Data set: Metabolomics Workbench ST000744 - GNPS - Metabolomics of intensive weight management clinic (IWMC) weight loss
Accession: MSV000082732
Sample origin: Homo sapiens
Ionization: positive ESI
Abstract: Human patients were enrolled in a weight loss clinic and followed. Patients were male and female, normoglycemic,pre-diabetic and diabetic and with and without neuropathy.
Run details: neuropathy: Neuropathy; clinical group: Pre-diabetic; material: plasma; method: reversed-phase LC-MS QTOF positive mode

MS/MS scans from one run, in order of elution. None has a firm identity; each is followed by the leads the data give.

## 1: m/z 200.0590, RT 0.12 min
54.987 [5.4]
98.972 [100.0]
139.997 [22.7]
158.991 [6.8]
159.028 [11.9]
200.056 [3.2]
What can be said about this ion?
Probably not a sample metabolite as such: calcium adduct ion, CaC7H14NO3+. Confidence 0.58.

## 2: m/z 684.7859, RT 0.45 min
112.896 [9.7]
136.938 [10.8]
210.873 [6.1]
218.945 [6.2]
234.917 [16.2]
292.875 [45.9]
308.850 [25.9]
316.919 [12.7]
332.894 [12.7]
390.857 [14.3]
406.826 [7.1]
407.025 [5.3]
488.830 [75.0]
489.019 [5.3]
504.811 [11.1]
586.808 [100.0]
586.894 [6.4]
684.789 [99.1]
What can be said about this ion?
Reads as inorganic or metal-containing ion. Confidence 0.80.

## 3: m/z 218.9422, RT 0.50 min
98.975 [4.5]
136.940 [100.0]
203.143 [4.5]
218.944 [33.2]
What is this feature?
Reads as inorganic or metal-containing ion. Confidence 0.80.

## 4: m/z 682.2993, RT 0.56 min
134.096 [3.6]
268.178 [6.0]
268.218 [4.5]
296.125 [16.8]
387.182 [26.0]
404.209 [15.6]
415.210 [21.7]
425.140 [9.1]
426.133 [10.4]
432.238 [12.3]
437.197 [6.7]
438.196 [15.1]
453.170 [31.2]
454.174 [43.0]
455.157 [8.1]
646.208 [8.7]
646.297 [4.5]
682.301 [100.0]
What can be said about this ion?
By mass alone: 134.096 C9H12N+. No confident formula. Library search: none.

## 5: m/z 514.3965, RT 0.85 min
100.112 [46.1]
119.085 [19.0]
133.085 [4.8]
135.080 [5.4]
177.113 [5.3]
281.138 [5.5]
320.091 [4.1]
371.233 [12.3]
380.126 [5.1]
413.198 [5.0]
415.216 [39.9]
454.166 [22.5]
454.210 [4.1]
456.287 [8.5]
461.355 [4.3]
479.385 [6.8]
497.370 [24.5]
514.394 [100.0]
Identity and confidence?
Ion formula probably C25H56NO9+. A better scan would help confirm this.

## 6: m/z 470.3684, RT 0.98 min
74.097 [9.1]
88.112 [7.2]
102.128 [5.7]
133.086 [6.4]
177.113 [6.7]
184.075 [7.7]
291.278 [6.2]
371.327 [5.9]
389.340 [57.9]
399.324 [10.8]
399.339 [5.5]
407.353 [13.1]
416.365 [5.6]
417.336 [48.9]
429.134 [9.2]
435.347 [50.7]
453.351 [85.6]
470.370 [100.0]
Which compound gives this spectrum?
By mass alone: 133.086 C6H13O3+, 102.128 C6H16N+, 88.112 C5H14N+, 74.097 C4H12N+. No confident formula. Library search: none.

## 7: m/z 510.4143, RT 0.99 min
343.263 [7.9]
347.263 [7.9]
361.280 [8.1]
369.290 [5.7]
379.292 [6.2]
394.085 [8.4]
421.345 [17.4] C30H45O+
429.368 [14.1]
439.352 [35.1]
439.383 [8.5]
450.147 [13.8]
451.175 [13.7]
457.369 [50.3] C30H49O3+
475.379 [100.0] C30H51O4+
492.369 [6.6]
492.401 [5.7] C30H54NO4+
493.228 [8.0]
493.392 [74.2]
Which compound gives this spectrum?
Ion formula probably C30H56NO5+. A better scan would help confirm this. Confidence 0.53.

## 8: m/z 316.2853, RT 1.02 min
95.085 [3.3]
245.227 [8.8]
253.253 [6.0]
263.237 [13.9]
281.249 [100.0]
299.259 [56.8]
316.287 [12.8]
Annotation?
C18H38NO3+; most likely C18H34O3 as [M+NH4]+. No structure assigned.

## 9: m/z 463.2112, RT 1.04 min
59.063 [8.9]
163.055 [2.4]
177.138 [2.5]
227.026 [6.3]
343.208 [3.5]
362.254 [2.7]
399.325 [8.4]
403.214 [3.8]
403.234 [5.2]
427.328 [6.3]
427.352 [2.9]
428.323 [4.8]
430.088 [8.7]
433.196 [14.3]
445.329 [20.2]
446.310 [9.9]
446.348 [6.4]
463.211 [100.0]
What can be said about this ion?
No confident formula. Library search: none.

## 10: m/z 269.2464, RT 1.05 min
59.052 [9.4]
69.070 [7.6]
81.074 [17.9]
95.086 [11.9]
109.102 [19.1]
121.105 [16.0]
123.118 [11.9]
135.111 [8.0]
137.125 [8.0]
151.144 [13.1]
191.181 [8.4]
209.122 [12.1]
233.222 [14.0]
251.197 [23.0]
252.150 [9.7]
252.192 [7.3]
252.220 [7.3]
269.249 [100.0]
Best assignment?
By mass alone: 95.086 C7H11+, 69.070 C5H9+. No confident formula. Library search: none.

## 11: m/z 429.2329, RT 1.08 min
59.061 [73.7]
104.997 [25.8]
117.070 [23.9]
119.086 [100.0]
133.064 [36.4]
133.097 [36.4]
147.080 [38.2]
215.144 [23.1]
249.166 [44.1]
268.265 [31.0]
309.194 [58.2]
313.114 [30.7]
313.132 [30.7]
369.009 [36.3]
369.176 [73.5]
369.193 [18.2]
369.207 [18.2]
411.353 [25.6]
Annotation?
Neutral losses: C6H12O6 to 249.166. By mass alone: 133.097 C5H13N2O2+, 117.070 C9H9+, 59.061 C2H7N2+. No confident formula. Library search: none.

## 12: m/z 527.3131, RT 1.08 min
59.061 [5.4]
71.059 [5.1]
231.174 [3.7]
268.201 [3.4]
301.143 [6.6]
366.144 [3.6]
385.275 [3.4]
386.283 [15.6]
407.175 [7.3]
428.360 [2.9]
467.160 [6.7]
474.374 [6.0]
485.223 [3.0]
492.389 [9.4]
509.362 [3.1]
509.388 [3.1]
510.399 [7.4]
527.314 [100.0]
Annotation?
By mass alone: 71.059 C3H7N2+, 59.061 C2H7N2+. No confident formula. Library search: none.

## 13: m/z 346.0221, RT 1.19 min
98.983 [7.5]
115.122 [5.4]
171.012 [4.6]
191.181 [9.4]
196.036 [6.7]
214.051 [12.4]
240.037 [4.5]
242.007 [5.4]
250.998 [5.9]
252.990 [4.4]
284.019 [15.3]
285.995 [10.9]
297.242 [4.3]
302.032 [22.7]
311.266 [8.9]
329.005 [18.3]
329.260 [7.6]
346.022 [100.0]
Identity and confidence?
Neutral losses: CO2 to 302.032. By mass alone: 115.122 C6H15N2+. No confident formula. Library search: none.

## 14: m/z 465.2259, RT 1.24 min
133.066 [1.5]
233.120 [2.0]
337.184 [1.2]
392.100 [1.5]
401.347 [1.4]
405.168 [31.2] C23H26NaO5+
411.323 [1.1]
412.326 [1.3]
429.328 [2.0]
447.336 [1.2]
447.353 [1.6]
448.121 [1.0]
448.180 [2.5]
465.224 [100.0] C26H34NaO6+ precursor
Annotation?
C26H34NaO6+; most likely C26H34O6 as [M+Na]+. No structure assigned. Another ion of the same compound would help confirm this. Confidence 0.76.

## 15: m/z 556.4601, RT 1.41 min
223.166 [3.0]
343.264 [5.8]
371.224 [3.3]
375.370 [3.3]
379.288 [7.9]
391.359 [10.0] C26H47O2+
393.370 [3.4]
405.376 [5.0]
467.387 [4.6] C32H51O2+
485.400 [6.2] C32H53O3+
498.342 [3.6]
503.408 [26.8] C32H55O4+
521.419 [100.0] C32H57O5+
539.431 [40.2] C32H59O6+
What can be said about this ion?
Ion formula probably C32H62NO6+. Confidence 0.59.
Chance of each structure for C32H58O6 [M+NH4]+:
- 13,20-dioxodotriacontanedioic acid, O=C(O)CCCCCCCCCCCC(=O)CCCCCCC(=O)CCCCCCCCCCCC(=O)O 34%
- something else 66%

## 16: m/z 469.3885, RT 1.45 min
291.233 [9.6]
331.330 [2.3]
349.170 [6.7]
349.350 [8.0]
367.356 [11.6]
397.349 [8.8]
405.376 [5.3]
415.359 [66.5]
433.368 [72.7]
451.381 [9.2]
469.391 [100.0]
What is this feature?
Formula candidates: C28H53O5+ (47% of fragment height). The first would be C28H52O5 as [M+H]+. If C28H53O5+: assigned ions: 433.368 C28H49O3+, 415.359 C28H47O2+, 367.356 C24H47O2+. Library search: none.

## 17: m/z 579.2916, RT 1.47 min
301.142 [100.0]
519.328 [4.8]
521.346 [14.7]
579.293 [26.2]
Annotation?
Ion formula C32H44NaO8+; adduct and structure open. A better scan would help confirm this. Confidence 0.95.

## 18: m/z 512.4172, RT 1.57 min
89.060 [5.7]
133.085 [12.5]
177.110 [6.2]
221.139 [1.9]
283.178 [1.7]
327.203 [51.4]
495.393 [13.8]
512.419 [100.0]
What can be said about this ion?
Ion formula probably C26H58NO8+. This spectrum alone may not be enough to confirm it.

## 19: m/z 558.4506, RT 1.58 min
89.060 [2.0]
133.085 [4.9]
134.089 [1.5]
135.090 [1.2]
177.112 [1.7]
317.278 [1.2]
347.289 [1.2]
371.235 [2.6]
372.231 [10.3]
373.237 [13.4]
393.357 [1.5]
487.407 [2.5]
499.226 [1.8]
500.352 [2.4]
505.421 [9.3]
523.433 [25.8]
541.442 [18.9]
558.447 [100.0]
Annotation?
Ion formula probably C28H62NO9+. What was isolated is the M+2 isotope of that ion.

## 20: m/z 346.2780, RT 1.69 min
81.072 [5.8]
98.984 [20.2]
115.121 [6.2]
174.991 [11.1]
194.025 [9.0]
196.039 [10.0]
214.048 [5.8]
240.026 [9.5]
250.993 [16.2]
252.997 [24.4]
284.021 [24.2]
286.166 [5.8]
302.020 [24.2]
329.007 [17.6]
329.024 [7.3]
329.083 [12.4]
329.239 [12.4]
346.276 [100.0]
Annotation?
No confident formula. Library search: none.

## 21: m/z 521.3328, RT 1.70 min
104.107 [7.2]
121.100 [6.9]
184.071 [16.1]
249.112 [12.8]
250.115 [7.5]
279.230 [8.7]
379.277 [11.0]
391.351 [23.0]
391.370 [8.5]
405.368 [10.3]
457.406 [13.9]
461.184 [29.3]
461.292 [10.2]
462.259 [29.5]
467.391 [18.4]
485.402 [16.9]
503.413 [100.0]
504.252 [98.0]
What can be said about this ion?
Neutral losses: C3H9N to 462.259. By mass alone: 121.100 C9H13+, 104.107 C5H14NO+. No confident formula. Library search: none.

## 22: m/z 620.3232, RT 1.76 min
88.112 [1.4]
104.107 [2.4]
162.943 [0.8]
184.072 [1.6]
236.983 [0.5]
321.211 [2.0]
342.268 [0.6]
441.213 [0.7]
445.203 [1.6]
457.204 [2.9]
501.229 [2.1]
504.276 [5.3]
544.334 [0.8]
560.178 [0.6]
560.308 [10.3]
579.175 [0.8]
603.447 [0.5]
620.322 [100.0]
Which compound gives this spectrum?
By mass alone: 104.107 C5H14NO+, 88.112 C5H14N+. Often a marker: 104.107 (choline); isomers are possible. No confident formula. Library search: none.

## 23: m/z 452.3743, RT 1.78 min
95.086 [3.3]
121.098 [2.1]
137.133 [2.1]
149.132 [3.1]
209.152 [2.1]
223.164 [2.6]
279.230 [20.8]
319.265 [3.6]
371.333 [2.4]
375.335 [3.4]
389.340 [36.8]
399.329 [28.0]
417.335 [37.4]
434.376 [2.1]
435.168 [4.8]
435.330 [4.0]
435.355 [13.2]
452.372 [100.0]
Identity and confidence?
Neutral losses: H2O + NH3 to 417.335. By mass alone: 149.132 C11H17+, 137.133 C10H17+, 95.086 C7H11+. No confident formula. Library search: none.

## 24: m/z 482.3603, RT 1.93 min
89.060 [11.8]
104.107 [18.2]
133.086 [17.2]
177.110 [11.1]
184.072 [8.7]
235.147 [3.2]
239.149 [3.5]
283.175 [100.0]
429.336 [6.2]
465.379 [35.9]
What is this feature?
By mass alone: 104.107 C5H14NO+, 89.060 C4H9O2+. Often a marker: 104.107 (choline); isomers are possible. No confident formula. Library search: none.

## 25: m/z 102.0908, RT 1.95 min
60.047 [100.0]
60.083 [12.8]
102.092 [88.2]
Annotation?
Ion formula probably C5H12NO+.
